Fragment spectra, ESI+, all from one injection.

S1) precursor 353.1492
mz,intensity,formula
115.010,13,
171.029,12,
171.044,7,C11H7O2+
173.049,16,
191.061,21,C13H7N2+
191.091,8,
199.856,7,
207.029,7,
209.074,14,
218.086,7,
219.054,100,
220.057,12,
235.090,8,
237.066,34,C14H9N2O2+
237.095,7,
238.066,15,
243.044,8,
254.047,7,
258.098,9,
260.085,8,
295.079,9,
307.146,50,C19H19N2O2+
Result: Ion formula probably C20H21N2O4+. A better scan would help confirm this. Eluted at 57 s.

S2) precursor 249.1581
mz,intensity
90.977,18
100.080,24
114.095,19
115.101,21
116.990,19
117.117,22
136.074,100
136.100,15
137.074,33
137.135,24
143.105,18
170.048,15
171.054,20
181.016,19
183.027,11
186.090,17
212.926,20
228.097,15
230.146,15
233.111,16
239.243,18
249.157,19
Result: Ion formula probably C12H22N2NaO2+. A better scan would help confirm this. Much of the strong signal is not assigned to this ion. Eluted at 93 s.

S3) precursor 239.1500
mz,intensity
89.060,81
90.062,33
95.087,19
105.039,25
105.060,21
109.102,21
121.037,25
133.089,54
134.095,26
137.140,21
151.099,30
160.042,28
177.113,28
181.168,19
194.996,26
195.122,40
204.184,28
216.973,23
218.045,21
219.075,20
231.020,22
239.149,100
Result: [M+H]+ of C10H22O6; a weak lead is pentaethylene glycol, OCCOCCOCCOCCOCCO or something close to it. Much of the strong signal is not assigned to this ion. Eluted at 115 s.

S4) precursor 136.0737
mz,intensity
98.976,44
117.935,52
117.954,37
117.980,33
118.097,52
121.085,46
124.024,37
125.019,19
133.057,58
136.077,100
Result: Ion formula probably C8H10NO+. A better scan would help confirm this. Much of the strong signal is not assigned to this ion. Eluted at 125 s.

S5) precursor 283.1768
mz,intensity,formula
76.019,6,
89.061,52,C4H9O2+
103.907,7,
107.079,8,
125.099,10,
133.086,96,C6H13O3+
134.093,7,
148.054,7,
155.011,6,
177.112,41,C8H17O4+
178.136,9,
186.922,7,
189.908,6,
208.182,7,
223.049,8,
225.215,7,
239.148,9,C10H23O6+
242.186,6,
259.104,8,
278.997,8,
281.109,7,
283.175,100,precursor
Result: [M+H]+ of C12H26O7; best candidate, uncertain: Hexaethylene glycol, OCCOCCOCCOCCOCCOCCO. Eluted at 133 s.
Structure candidates for C12H26O7 [M+H]+, most likely first: Hexaethylene glycol, OCCOCCOCCOCCOCCOCCO, p=0.56 | other, p=0.44

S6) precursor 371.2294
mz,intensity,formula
88.880,4,
89.060,28,C4H9O2+ (*CCOCCO)
131.068,8,
133.086,60,C6H13O3+ (*CCOCCOCCO)
134.092,8,
175.100,4,
177.112,49,C8H17O4+ (*CCOCCOCCOCCO)
195.122,4,C8H19O5+ (*OCCOCCOCCOCCO)
219.095,4,
221.141,7,
227.163,4,C13H23O3+
233.065,4,
239.146,6,C10H23O6+ (*OCCOCCOCCOCCOCCO)
259.097,4,
265.164,8,C12H25O6+ (*CCOCCOCCOCCOCCOCCO)
273.151,4,
283.176,7,C12H27O7+ (*OCCOCCOCCOCCOCCOCCO)
297.117,4,
327.202,14,C14H31O8+
369.104,4,
369.293,6,
371.229,100,precursor
Result: Likely Octaethylene glycol, OCCOCCOCCOCCOCCOCCOCCOCCO (C16H34O9, [M+H]+). Eluted at 151 s.
Structure candidates for C16H34O9 [M+H]+, most likely first: Octaethylene glycol, OCCOCCOCCOCCOCCOCCOCCOCCO, p=0.82 | other, p=0.18

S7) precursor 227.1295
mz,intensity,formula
105.077,6,
108.086,4,
111.081,4,C7H11O+
116.968,5,
119.083,4,
121.066,7,C8H9O+
122.070,4,
122.108,5,
125.058,7,C7H9O2+
131.084,8,C10H11+
149.098,12,C10H13O+
167.107,11,C10H15O2+
181.123,29,C11H17O2+
182.121,6,
184.981,5,
191.103,15,
209.119,100,C12H17O3+
210.121,20,
210.152,5,
216.069,4,
221.082,4,
227.127,36,precursor
Result: Ion formula probably C12H19O4+. Eluted at 220 s.

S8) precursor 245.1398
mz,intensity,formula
97.988,9,
103.038,10,C4H7O3+
105.070,9,C8H9+
107.089,11,
111.080,9,C7H11O+
121.067,10,
126.065,9,
147.116,10,C11H15+
150.105,9,
167.106,27,C10H15O2+
167.128,9,
181.121,38,C11H17O2+
189.055,9,
191.102,10,
199.129,11,
209.117,100,C12H17O3+
210.122,21,
221.047,10,
227.128,51,C12H19O4+
227.166,16,
228.134,30,
235.053,9,
Result: Ion formula probably C12H21O5+. Eluted at 223 s.

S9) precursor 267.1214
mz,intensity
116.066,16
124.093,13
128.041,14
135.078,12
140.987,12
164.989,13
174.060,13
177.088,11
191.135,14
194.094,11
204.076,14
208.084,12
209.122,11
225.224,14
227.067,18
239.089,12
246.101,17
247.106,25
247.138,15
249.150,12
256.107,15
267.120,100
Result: Ion formula probably C12H20NaO5+. This ion alone may not settle the call. Much of the strong signal is not assigned to this ion. Eluted at 224 s.

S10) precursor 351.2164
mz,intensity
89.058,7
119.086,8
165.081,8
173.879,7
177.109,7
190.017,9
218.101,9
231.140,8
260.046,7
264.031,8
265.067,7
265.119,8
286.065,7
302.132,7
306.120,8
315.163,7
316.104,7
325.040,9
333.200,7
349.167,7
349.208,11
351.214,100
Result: Ion formula probably C20H31O5+. Eluted at 228 s.

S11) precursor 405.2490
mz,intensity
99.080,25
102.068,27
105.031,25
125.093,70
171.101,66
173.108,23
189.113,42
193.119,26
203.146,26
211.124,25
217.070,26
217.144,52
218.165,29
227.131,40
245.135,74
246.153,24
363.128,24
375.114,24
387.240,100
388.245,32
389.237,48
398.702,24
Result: Ion formula probably C20H37O8+. A better scan would help confirm this. Much of the strong signal is not assigned to this ion. Eluted at 251 s.

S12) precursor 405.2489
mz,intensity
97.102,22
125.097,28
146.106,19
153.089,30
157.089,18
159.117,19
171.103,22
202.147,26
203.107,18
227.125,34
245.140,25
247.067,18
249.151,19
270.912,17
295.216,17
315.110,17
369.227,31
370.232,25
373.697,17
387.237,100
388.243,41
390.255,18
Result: The ion is C20H37O8+. A better scan would help confirm this. Much of the strong signal is not assigned to this ion. Eluted at 253 s.

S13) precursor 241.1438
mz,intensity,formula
91.051,4,
153.128,6,C10H17O+
167.106,5,C10H15O2+
181.123,9,C11H17O2+
195.146,5,
209.117,100,C12H17O3+
210.122,14,
241.142,25,precursor
Result: Ion formula probably C13H21O4+. This ion alone may not settle the call. Eluted at 259 s.

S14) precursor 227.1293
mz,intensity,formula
99.055,6,
105.066,6,
121.069,10,
122.070,5,
125.058,8,C7H9O2+
131.086,11,C10H11+
136.012,7,
143.957,8,
149.096,15,C10H13O+
153.131,9,
163.112,11,C11H15O+
165.122,5,
167.067,6,
167.108,9,C10H15O2+
179.981,6,
181.121,20,C11H17O2+
182.131,9,
191.107,14,C12H15O2+
209.118,100,C12H17O3+
210.122,11,
211.092,6,
227.128,24,precursor
Result: Ion formula probably C12H19O4+. Eluted at 260 s.

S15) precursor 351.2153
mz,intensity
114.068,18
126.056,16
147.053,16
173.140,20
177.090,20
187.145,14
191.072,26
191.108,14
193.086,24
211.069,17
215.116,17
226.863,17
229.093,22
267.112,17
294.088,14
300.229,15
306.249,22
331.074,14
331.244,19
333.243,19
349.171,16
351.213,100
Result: Ion formula probably C18H32NaO5+. This ion alone may not settle the call. Much of the strong signal is not assigned to this ion. Eluted at 269 s.

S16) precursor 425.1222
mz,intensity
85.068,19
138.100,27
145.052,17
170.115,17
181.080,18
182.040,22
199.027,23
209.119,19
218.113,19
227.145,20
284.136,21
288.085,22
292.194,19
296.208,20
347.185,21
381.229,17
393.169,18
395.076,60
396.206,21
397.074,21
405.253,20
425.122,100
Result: Ion formula probably C21H22NaO8+. A better scan would help confirm this. Much of the strong signal is not assigned to this ion. Eluted at 287 s.

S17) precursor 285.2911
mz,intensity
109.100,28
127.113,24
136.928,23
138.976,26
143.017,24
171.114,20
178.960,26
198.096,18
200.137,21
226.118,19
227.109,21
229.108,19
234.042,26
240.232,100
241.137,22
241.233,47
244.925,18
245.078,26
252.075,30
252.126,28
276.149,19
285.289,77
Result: Ion formula probably C17H37N2O+. A better scan would help confirm this. Much of the strong signal is not assigned to this ion. Eluted at 287 s.

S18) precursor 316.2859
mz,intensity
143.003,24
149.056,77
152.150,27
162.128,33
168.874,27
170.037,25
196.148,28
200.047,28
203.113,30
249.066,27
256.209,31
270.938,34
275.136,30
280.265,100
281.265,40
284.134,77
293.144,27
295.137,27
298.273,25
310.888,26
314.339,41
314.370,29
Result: Ion formula probably C18H38NO3+. A better scan would help confirm this. Much of the strong signal is not assigned to this ion. Eluted at 294 s.

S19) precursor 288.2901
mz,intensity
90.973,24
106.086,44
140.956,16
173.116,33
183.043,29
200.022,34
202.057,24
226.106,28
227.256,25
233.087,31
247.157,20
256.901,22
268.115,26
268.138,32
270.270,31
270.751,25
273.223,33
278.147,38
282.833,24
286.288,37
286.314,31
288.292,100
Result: Ion formula probably C17H38NO2+. Much of the strong signal is not assigned to this ion. Eluted at 304 s.

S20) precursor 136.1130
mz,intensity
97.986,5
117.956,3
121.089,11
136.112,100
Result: Ion formula probably C9H14N+. Eluted at 309 s.

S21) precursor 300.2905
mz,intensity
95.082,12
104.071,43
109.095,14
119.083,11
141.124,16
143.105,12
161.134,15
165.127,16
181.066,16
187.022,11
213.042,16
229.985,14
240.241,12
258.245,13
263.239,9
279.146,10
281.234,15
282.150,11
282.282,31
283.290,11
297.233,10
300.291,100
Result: Ion formula probably C18H38NO2+. Eluted at 331 s.

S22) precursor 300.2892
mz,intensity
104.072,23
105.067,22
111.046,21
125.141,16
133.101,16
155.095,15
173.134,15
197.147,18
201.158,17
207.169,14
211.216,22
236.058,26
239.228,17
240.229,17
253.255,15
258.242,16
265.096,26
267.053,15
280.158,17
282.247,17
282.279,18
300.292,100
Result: Ion formula probably C18H38NO2+. Much of the strong signal is not assigned to this ion. Eluted at 333 s.

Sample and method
Species: Homo sapiens
Instrument: maXis
Method: maXis Impact, ESI positive
Extract: ethanol-water (1:1)
Time: 4 months after first collection (Time2)
Material: hand skin swab
Project: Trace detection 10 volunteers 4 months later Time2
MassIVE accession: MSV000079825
